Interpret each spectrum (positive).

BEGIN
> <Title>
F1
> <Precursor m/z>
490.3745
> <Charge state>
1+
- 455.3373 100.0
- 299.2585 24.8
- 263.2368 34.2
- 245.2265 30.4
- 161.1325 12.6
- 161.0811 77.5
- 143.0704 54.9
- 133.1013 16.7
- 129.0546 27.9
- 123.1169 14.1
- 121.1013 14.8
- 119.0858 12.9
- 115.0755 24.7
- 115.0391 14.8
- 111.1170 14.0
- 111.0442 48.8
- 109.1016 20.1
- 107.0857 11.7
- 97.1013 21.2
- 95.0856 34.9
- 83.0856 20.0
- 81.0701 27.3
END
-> Tentatively CCCCCCCCC(O)C(CCCCCCCC(=O)OCC)OC(=O)CCCCC(=O)O or a related isomer (C26H48O7, [M+NH4]+). (p = 0.50). Elutes at 11.0 min.
Peaks:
81.0701 C6H9+
83.0856 C6H11+
95.0856 C7H11+
97.1013 C7H13+
107.0857 C8H11+
109.1016 C8H13+
111.0442 C6H7O2+
111.1170 C8H15+
115.0391 C5H7O3+
115.0755 C6H11O2+
119.0858 C9H11+
121.1013 C9H13+
123.1169 C9H15+
129.0546 C6H9O3+
133.1013 C10H13+
143.0704 C7H11O3+
161.0811 C7H13O4+
161.1325 C12H17+
245.2265 C18H29+
263.2368 C18H31O+
299.2585 C18H35O3+
455.3373 C26H47O6+ loss of H2O + NH3

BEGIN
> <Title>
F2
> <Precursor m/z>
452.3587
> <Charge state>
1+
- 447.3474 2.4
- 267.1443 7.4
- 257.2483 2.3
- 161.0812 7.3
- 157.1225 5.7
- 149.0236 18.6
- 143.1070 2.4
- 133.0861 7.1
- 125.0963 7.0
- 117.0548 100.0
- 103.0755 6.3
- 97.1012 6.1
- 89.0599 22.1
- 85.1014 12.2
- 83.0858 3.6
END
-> Tentatively CCCCCCCCCCCCOCCOCCOCCOCCOCC(=O)OC or a related isomer (C23H46O7, [M+NH4]+). Likely class: Carboxylic acids and derivatives. (p = 0.60). Elutes at 11.2 min.
Ranked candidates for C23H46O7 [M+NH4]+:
CCCCCCCCCCCCOCCOCCOCCOCCOCC(=O)OC: 0.60
something else: 0.40
Peaks:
85.1014 C6H13+
89.0599 C4H9O2+
97.1012 C7H13+
103.0755 C5H11O2+
117.0548 C5H9O3+
125.0963 C8H13O+
133.0861 C6H13O3+
157.1225 C9H17O2+
161.0812 C7H13O4+
267.1443 C11H23O7+

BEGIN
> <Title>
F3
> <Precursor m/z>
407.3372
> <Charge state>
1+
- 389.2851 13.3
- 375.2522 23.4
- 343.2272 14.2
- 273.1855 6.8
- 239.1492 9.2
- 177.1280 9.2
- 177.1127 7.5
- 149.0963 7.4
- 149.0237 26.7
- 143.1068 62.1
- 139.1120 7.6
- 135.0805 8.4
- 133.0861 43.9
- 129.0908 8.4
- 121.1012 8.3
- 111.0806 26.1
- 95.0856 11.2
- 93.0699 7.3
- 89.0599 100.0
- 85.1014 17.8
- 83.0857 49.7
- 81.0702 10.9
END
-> Tentatively Laureth-5, CCCCCCCCCCCCOCCOCCOCCOCCOCCO or a related isomer (C22H46O6, [M+H]+). Likely class: Organooxygen compounds. (p = 0.50). Elutes at 10.9 min.
Peaks:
81.0702 C6H9+
83.0857 C6H11+
85.1014 C6H13+
93.0699 C7H9+
95.0856 C7H11+
111.0806 C7H11O+
121.1012 C9H13+
129.0908 C7H13O2+
135.0805 C9H11O+
139.1120 C9H15O+
143.1068 C8H15O2+
149.0963 C10H13O+
177.1280 C12H17O+
239.1492 C10H23O6+

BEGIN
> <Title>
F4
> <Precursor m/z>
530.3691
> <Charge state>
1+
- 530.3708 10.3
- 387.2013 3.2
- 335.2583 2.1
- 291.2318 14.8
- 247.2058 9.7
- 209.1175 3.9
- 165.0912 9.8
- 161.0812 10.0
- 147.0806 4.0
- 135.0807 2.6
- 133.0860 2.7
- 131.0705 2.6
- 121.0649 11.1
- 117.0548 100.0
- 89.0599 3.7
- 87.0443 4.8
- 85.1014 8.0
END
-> Tentatively CCCCCCCCCc1ccc(OCCOCCOCCOCCOCCOCC(=O)OC)cc1 or a related isomer (C28H48O8, [M+NH4]+). (p = 0.52). Elutes at 10.9 min.
Ranked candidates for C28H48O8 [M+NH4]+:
CCCCCCCCCc1ccc(OCCOCCOCCOCCOCCOCC(=O)OC)cc1: 0.27
CCCCCCC(C)(C)c1ccc(OCCOCCOCCOCCOCCOCC(=O)OC)cc1 (in silico): 0.09
something else: 0.64
Peaks:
85.1014 C6H13+
87.0443 C4H7O2+
117.0548 C5H9O3+
121.0649 C8H9O+
161.0812 C7H13O4+
165.0912 C10H13O2+
247.2058 C17H27O+
291.2318 C19H31O2+
530.3708 C28H52NO8+ (precursor)

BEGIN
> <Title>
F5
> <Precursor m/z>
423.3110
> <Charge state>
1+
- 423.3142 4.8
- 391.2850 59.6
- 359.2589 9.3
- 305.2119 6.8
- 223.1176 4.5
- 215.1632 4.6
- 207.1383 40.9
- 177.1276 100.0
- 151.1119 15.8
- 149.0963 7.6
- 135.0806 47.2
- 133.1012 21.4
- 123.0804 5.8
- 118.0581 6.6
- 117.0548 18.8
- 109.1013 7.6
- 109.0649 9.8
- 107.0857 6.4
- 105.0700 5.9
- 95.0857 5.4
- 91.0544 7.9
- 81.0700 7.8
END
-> C25H43O5+; most likely C25H42O5 as [M+H]+. No structure assigned. (p = 0.87). Elutes at 11.2 min.
Peaks:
81.0700 C6H9+
91.0544 C7H7+
95.0857 C7H11+
105.0700 C8H9+
107.0857 C8H11+
109.0649 C7H9O+
109.1013 C8H13+
117.0548 C5H9O3+
123.0804 C8H11O+
133.1012 C10H13+
135.0806 C9H11O+
149.0963 C10H13O+
151.1119 C10H15O+
177.1276 C12H17O+
207.1383 C13H19O2+
305.2119 C19H29O3+
359.2589 C23H35O3+ loss of C2H8O2
391.2850 C24H39O4+ loss of CH4O
423.3142 C25H43O5+ (precursor)

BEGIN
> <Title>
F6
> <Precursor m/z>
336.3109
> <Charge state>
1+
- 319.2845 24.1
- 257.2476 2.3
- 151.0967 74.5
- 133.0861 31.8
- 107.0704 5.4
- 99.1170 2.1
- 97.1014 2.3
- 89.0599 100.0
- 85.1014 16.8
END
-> Likely Triethylene Glycol Monododecyl Ether, CCCCCCCCCCCCOCCOCCOCCO or a close isomer (C18H38O4, [M+NH4]+). Likely class: Organooxygen compounds. (p = 0.72). Elutes at 10.9 min.
Ranked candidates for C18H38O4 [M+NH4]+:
Triethylene Glycol Monododecyl Ether, CCCCCCCCCCCCOCCOCCOCCO: 0.72
2-[2-[2-(10-methylundecoxy)ethoxy]ethoxy]ethanol, CC(C)CCCCCCCCCOCCOCCOCCO: 0.06
2-[2-[2-(3-methylundecoxy)ethoxy]ethoxy]ethanol, CCCCCCCCC(C)CCOCCOCCOCCO: 0.05
2-[2-[2-(9-methylundecoxy)ethoxy]ethoxy]ethanol, CCC(C)CCCCCCCCOCCOCCOCCO: 0.04
2-[2-[2-(5-methylundecoxy)ethoxy]ethoxy]ethanol, CCCCCCC(C)CCCCOCCOCCOCCO: 0.03
something else: 0.10
Peaks:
85.1014 C6H13+
107.0704 C4H11O3+
151.0967 C6H15O4+
319.2845 C18H39O4+ loss of NH3

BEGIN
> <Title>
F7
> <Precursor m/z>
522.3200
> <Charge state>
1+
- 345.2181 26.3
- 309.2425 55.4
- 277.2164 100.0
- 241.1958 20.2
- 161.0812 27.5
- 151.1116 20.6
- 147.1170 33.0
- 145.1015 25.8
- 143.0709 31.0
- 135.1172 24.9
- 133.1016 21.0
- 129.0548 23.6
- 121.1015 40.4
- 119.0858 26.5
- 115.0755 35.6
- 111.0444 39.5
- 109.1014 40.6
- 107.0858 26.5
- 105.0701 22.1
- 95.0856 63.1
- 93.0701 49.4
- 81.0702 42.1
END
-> Low-mass fragments fit 161.0812 C7H13O4+, 147.1170 C11H15+, 145.1015 C11H13+, 143.0709 C7H11O3+, 135.1172 C10H15+, 133.1016 C10H13+, 129.0548 C6H9O3+, 121.1015 C9H13+, 119.0858 C9H11+, 115.0755 C6H11O2+, 111.0444 C6H7O2+, 109.1014 C8H13+, 107.0858 C8H11+, 105.0701 C8H9+, 95.0856 C7H11+, 93.0701 C7H9+, 81.0702 C6H9+. Formula candidates: C25H49NO8P+ (100% of fragment height). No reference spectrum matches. Elutes at 11.1 min.

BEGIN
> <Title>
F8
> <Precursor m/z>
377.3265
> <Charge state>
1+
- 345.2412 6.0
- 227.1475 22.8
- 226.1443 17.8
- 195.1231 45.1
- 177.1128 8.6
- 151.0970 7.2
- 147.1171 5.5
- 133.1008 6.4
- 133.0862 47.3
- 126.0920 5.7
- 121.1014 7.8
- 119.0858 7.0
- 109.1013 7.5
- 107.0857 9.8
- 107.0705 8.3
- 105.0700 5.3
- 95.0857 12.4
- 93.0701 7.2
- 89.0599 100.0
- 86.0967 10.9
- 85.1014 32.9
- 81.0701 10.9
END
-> Low-mass fragments fit 147.1171 C11H15+, 133.1008 C10H13+, 133.0862 C6H13O3+, 126.0920 C7H12NO+, 121.1014 C9H13+, 119.0858 C9H11+, 109.1013 C8H13+, 107.0857 C8H11+, 107.0705 C4H11O3+, 105.0700 C8H9+, 95.0857 C7H11+, 93.0701 C7H9+, 89.0599 C4H9O2+, 86.0967 C5H12N+, 85.1014 C6H13+, 81.0701 C6H9+. Possible markers: 133.0862 (polyethylene glycol unit), 89.0599 (polyethylene glycol unit). No formula scored well. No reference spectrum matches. Elutes at 10.9 min.

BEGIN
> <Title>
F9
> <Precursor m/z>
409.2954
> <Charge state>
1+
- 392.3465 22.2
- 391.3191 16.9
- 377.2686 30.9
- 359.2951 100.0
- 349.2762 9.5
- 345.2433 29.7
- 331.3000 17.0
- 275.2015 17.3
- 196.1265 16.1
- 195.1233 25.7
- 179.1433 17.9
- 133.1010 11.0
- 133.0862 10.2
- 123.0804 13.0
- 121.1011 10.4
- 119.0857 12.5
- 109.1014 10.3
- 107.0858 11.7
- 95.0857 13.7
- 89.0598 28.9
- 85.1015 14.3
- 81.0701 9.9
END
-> C24H41O5+; most likely C24H40O5 as [M+H]+. No structure assigned. (p = 0.89). Elutes at 11.0 min.
Peaks:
81.0701 C6H9+
85.1015 C6H13+
95.0857 C7H11+
107.0858 C8H11+
109.1014 C8H13+
119.0857 C9H11+
121.1011 C9H13+
123.0804 C8H11O+
133.1010 C10H13+
179.1433 C12H19O+
195.1233 C8H19O5+
275.2015 C18H27O2+
331.3000 C23H39O+ loss of CH2O4
345.2433 C22H33O3+ loss of C2H8O2
377.2686 C23H37O4+ loss of CH4O

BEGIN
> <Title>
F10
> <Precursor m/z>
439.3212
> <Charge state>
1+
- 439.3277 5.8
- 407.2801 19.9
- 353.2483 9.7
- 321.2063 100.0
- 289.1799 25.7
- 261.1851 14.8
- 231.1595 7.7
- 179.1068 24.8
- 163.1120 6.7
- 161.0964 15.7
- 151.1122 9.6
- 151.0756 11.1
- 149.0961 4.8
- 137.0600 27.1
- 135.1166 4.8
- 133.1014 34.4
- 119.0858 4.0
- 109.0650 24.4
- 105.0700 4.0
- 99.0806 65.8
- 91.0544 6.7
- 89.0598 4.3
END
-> Composition C29H43O3+; not identified further. This scan alone may not settle the call. (p = 0.92). Elutes at 11.2 min.
Peaks:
91.0544 C7H7+
99.0806 C6H11O+
109.0650 C7H9O+
119.0858 C9H11+
133.1014 C10H13+
135.1166 C10H15+
137.0600 C8H9O2+
149.0961 C10H13O+
151.0756 C9H11O2+
151.1122 C10H15O+
161.0964 C11H13O+
163.1120 C11H15O+
179.1068 C11H15O2+
261.1851 C17H25O2+
289.1799 C18H25O3+
353.2483 C24H33O2+ loss of C5H10O

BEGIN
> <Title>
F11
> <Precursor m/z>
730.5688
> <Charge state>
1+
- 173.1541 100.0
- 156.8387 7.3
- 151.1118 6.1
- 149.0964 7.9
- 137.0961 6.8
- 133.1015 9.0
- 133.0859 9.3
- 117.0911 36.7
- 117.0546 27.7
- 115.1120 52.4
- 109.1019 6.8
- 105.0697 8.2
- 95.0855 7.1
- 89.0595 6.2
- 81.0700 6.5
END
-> C37H80NO12+; most likely C37H76O12 as [M+NH4]+. No structure assigned. Likely class: Organooxygen compounds. (p = 0.86). Elutes at 11.1 min.
Ranked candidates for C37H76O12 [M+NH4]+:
CCCCOCC(C)OCC(C)OCC(C)OCC(C)OCC(C)OCC(C)OCC(C)OCC(C)OCC(C)OCC(C)OCC(C)O: 0.06
CCCCOC(C)COC(C)COC(C)COC(C)COC(C)COC(C)COC(C)COC(C)COC(C)COC(C)COC(C)CO: 0.04
something else: 0.90
Peaks:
81.0700 C6H9+
89.0595 C4H9O2+
95.0855 C7H11+
105.0697 C8H9+
109.1019 C8H13+
115.1120 C7H15O+
117.0546 C5H9O3+
117.0911 C6H13O2+
133.0859 C6H13O3+
133.1015 C10H13+
137.0961 C9H13O+
149.0964 C10H13O+
151.1118 C10H15O+
173.1541 C10H21O2+

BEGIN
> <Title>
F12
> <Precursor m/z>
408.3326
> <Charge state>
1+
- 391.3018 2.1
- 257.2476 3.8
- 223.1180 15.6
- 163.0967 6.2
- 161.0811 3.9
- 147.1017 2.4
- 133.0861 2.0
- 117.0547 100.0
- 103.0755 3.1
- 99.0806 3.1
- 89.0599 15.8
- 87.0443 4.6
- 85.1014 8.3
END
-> Likely methyl 2-[2-[2-(2-dodecoxyethoxy)ethoxy]ethoxy]acetate, CCCCCCCCCCCCOCCOCCOCCOCC(=O)OC or a close isomer (C21H42O6, [M+NH4]+). Likely class: Carboxylic acids and derivatives. (p = 0.73). Elutes at 11.2 min.
Ranked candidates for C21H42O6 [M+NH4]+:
methyl 2-[2-[2-(2-dodecoxyethoxy)ethoxy]ethoxy]acetate, CCCCCCCCCCCCOCCOCCOCCOCC(=O)OC: 0.73
something else: 0.27
Peaks:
85.1014 C6H13+
87.0443 C4H7O2+
117.0547 C5H9O3+
163.0967 C7H15O4+
223.1180 C9H19O6+

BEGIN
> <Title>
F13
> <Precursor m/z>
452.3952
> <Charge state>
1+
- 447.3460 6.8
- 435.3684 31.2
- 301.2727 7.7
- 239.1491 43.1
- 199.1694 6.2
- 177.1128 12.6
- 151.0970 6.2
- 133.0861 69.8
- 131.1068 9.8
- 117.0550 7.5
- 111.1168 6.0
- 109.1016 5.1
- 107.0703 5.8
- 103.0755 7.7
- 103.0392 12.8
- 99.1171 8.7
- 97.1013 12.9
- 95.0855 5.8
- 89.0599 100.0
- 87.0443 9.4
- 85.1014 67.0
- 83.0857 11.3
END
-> Tentatively CCCCCCCCCCCCCCOCCOCCOCCOCCOCCO or a related isomer (C24H50O6, [M+NH4]+). Likely class: Organooxygen compounds. (p = 0.66). Elutes at 11.0 min.
Ranked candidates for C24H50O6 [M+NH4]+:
CCCCCCCCCCCCCCOCCOCCOCCOCCOCCO: 0.66
something else: 0.34
Peaks:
83.0857 C6H11+
85.1014 C6H13+
87.0443 C4H7O2+
95.0855 C7H11+
97.1013 C7H13+
99.1171 C7H15+
103.0392 C4H7O3+
103.0755 C5H11O2+
107.0703 C4H11O3+
109.1016 C8H13+
111.1168 C8H15+
117.0550 C5H9O3+
131.1068 C7H15O2+
151.0970 C6H15O4+
199.1694 C12H23O2+
239.1491 C10H23O6+
435.3684 C24H51O6+ loss of NH3

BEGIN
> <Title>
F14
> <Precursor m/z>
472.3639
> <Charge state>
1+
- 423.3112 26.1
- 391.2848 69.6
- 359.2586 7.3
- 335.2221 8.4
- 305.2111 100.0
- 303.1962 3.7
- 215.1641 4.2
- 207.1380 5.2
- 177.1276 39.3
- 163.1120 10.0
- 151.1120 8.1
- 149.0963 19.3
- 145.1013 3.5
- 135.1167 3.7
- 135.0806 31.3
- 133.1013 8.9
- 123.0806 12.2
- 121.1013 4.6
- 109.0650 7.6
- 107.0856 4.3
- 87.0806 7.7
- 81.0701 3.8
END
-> Ion formula probably C26H50NO6+. (p = 0.75). Elutes at 11.2 min.
Peaks:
87.0806 C5H11O+
107.0856 C8H11+
109.0650 C7H9O+
121.1013 C9H13+
123.0806 C8H11O+
133.1013 C10H13+
135.0806 C9H11O+
149.0963 C10H13O+
151.1120 C10H15O+
163.1120 C11H15O+
177.1276 C12H17O+
207.1380 C13H19O2+
215.1641 C12H23O3+
359.2586 C23H35O3+
391.2848 C24H39O4+ loss of C2H11NO2
423.3112 C25H43O5+ loss of CH7NO

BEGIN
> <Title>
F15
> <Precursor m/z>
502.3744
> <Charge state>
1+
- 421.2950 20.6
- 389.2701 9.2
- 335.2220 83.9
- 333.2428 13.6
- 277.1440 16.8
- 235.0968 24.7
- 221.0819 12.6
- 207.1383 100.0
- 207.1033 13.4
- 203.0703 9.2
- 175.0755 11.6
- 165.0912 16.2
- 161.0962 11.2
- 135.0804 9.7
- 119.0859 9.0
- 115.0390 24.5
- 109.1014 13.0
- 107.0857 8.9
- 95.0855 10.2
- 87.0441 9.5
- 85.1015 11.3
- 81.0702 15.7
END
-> C27H52NO7+; most likely C27H48O7 as [M+NH4]+. No structure assigned. This scan alone may not settle the call. (p = 0.79). Elutes at 11.0 min.
Peaks:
81.0702 C6H9+
85.1015 C6H13+
87.0441 C4H7O2+
95.0855 C7H11+
107.0857 C8H11+
109.1014 C8H13+
115.0390 C5H7O3+
119.0859 C9H11+
135.0804 C9H11O+
161.0962 C11H13O+
165.0912 C10H13O2+
175.0755 C11H11O2+
203.0703 C12H11O3+
207.1383 C13H19O2+
221.0819 C12H13O4+
235.0968 C13H15O4+
389.2701 C24H37O4+
421.2950 C25H41O5+ loss of C2H11NO2

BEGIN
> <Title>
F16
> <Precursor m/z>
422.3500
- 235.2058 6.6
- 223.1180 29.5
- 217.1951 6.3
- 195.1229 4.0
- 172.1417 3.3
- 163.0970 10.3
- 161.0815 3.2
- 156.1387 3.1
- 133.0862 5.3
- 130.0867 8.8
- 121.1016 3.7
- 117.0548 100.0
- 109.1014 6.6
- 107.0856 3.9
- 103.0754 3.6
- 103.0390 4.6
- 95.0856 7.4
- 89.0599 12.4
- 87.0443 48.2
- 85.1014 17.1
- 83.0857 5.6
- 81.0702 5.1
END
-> Tentatively methyl 2-[2-[2-(2-tridecoxyethoxy)ethoxy]ethoxy]acetate, CCCCCCCCCCCCCOCCOCCOCCOCC(=O)OC or a related isomer (C22H44O6, [M+NH4]+). (p = 0.59). Elutes at 11.2 min.
Ranked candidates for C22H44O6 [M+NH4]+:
methyl 2-[2-[2-(2-tridecoxyethoxy)ethoxy]ethoxy]acetate, CCCCCCCCCCCCCOCCOCCOCCOCC(=O)OC: 0.59
something else: 0.41
Peaks:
81.0702 C6H9+
83.0857 C6H11+
85.1014 C6H13+
87.0443 C4H7O2+
95.0856 C7H11+
103.0390 C4H7O3+
109.1014 C8H13+
117.0548 C5H9O3+
163.0970 C7H15O4+
195.1229 C8H19O5+
217.1951 C16H25+
223.1180 C9H19O6+

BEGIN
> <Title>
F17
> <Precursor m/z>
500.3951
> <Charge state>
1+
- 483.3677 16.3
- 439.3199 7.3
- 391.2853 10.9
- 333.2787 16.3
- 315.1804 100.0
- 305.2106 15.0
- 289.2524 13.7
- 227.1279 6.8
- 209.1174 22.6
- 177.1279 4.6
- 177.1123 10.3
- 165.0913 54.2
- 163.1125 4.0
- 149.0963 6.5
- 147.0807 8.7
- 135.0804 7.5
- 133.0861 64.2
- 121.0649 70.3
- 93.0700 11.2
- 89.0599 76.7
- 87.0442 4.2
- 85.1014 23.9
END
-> Tentatively CCCCCCCCCCCCc1ccc(OCCOCCOCCOCCOCCO)cc1 or a related isomer (C28H50O6, [M+NH4]+). (p = 0.51). Elutes at 11.2 min.
Ranked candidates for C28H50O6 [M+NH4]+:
CCCCCCCCCCCCc1ccc(OCCOCCOCCOCCOCCO)cc1: 0.32
something else: 0.68
Peaks:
85.1014 C6H13+
87.0442 C4H7O2+
93.0700 C7H9+
121.0649 C8H9O+
135.0804 C9H11O+
147.0807 C10H11O+
149.0963 C10H13O+
163.1125 C11H15O+
165.0913 C10H13O2+
177.1279 C12H17O+
209.1174 C12H17O3+
227.1279 C12H19O4+
315.1804 C16H27O6+
483.3677 C28H51O6+ loss of NH3

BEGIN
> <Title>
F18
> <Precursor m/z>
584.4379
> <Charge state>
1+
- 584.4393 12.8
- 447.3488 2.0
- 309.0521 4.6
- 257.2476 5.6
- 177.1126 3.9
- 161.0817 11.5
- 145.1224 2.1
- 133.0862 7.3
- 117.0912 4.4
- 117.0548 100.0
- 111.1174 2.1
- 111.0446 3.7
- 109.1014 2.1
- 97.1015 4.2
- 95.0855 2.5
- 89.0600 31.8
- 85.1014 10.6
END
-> Tentatively CCCCCCCCCCCCOCCOCCOCCOCCOCCOCCOCCOCC(=O)OC or a related isomer (C29H58O10, [M+NH4]+). Likely class: Carboxylic acids and derivatives. (p = 0.59). Elutes at 11.1 min.
Ranked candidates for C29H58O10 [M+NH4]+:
CCCCCCCCCCCCOCCOCCOCCOCCOCCOCCOCCOCC(=O)OC: 0.59
something else: 0.41
Peaks:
85.1014 C6H13+
89.0600 C4H9O2+
97.1015 C7H13+
117.0548 C5H9O3+
117.0912 C6H13O2+
133.0862 C6H13O3+
161.0817 C7H13O4+
257.2476 C16H33O2+
584.4393 C29H62NO10+ (precursor)

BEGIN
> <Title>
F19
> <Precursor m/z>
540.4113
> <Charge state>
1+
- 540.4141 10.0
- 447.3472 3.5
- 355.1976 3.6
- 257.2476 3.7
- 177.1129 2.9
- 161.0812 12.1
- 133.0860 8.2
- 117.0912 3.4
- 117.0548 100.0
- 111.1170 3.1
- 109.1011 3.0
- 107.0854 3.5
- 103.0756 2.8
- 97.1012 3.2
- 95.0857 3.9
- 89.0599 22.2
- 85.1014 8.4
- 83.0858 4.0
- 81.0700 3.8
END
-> Likely CCCCCCCCCCCCOCCOCCOCCOCCOCCOCCOCC(=O)OC or a close isomer (C27H54O9, [M+NH4]+). Likely class: Carboxylic acids and derivatives. (p = 0.73). Elutes at 11.1 min.
Ranked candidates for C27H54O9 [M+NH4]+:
CCCCCCCCCCCCOCCOCCOCCOCCOCCOCCOCC(=O)OC: 0.73
something else: 0.27
Peaks:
85.1014 C6H13+
89.0599 C4H9O2+
117.0548 C5H9O3+
133.0860 C6H13O3+
161.0812 C7H13O4+
540.4141 C27H58NO9+ (precursor)

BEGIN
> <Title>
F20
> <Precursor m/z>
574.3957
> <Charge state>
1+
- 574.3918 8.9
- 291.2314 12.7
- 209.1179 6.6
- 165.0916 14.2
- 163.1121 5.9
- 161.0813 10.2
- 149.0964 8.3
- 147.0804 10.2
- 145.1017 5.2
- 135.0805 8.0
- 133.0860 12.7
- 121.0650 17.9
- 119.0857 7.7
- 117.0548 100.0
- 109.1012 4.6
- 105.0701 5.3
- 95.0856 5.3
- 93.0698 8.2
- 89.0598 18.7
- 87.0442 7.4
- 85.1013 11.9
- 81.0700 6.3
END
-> Tentatively CCCCCCCCCc1ccc(OCCOCCOCCOCCOCCOCCOCC(=O)OC)cc1 or a related isomer (C30H52O9, [M+NH4]+). Likely class: Phenol ethers. (p = 0.52). Elutes at 11.0 min.
Ranked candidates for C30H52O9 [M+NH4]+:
CCCCCCCCCc1ccc(OCCOCCOCCOCCOCCOCCOCC(=O)OC)cc1: 0.41
CCCCCCCCCc1ccc(OCCOCCOCCOCCOCCOCCOCCC(=O)O)cc1: 0.19
something else: 0.40
Peaks:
81.0700 C6H9+
85.1013 C6H13+
87.0442 C4H7O2+
89.0598 C4H9O2+
93.0698 C7H9+
95.0856 C7H11+
105.0701 C8H9+
109.1012 C8H13+
117.0548 C5H9O3+
119.0857 C9H11+
121.0650 C8H9O+
133.0860 C6H13O3+
135.0805 C9H11O+
145.1017 C11H13+
147.0804 C10H11O+
149.0964 C10H13O+
161.0813 C7H13O4+
163.1121 C11H15O+
165.0916 C10H13O2+
209.1179 C12H17O3+
291.2314 C19H31O2+
574.3918 C30H56NO9+ (precursor)

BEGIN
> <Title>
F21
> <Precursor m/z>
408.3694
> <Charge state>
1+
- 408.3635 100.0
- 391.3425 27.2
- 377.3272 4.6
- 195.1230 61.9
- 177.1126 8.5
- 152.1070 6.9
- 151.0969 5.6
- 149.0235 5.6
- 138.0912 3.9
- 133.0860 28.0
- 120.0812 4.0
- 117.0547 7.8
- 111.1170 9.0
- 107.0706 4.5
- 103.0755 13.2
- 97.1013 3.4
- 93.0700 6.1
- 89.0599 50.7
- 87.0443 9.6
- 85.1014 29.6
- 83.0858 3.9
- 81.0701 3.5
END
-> Losses from the precursor: NH3 to 391.3425. Low-mass fragments fit 151.0969 C6H15O4+, 133.0860 C6H13O3+, 120.0812 C8H10N+, 117.0547 C5H9O3+, 111.1170 C8H15+, 107.0706 C4H11O3+, 103.0755 C5H11O2+, 97.1013 C7H13+, 93.0700 C7H9+, 89.0599 C4H9O2+, 87.0443 C4H7O2+, 85.1014 C6H13+, 83.0858 C6H11+, 81.0701 C6H9+. Possible markers: 133.0860 (polyethylene glycol unit), 89.0599 (polyethylene glycol unit). No formula scored well. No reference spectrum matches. Elutes at 11.0 min.

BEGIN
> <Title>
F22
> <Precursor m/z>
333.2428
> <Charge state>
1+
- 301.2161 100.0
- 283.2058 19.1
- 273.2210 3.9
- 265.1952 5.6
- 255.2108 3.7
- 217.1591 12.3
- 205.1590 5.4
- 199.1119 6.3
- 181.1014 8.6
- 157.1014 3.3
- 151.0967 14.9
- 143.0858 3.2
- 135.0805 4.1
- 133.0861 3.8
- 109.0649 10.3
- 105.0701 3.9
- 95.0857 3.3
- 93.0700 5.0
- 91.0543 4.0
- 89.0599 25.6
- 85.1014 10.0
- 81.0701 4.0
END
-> C21H33O3+; most likely C21H32O3 as [M+H]+. No structure assigned. (p = 0.89). Elutes at 11.0 min.
Ranked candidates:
CCCCCCC=CC1=C(CC=CCCCC(=O)OC)C(=O)CC1 as [M+H]+ (in silico): 0.05
CCCCCC=CC=C1C(=O)C=CC1CCCCCCC(=O)OC as [M+H]+: 0.04
Prostaglandin A1 methyl ester, CCCCCC(O)C=CC1C=CC(=O)C1CCCCCCC(=O)OC as [M+H-H2O]+: 0.03
something else: 0.88
Peaks:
85.1014 C6H13+
93.0700 C7H9+
109.0649 C7H9O+
135.0805 C9H11O+
181.1014 C14H13+
205.1590 C14H21O+
217.1591 C15H21O+
265.1952 C20H25+ loss of CH8O3
283.2058 C20H27O+ loss of CH6O2
301.2161 C20H29O2+ loss of CH4O

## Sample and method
Source given for the study: environmental samples
Instrument: Q Exactive
Run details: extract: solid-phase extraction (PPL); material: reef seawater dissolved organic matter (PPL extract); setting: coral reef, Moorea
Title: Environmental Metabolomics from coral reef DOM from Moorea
